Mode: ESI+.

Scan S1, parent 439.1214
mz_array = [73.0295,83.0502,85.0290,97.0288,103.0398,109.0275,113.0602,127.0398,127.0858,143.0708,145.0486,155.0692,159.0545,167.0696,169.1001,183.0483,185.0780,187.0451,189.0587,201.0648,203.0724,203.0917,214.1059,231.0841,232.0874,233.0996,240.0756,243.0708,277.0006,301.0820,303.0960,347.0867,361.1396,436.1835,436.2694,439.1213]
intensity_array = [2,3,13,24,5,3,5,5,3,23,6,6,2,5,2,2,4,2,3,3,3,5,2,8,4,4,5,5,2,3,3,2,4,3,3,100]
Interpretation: Tentative composition C18H24NaO11+. Elutes at 16 s.
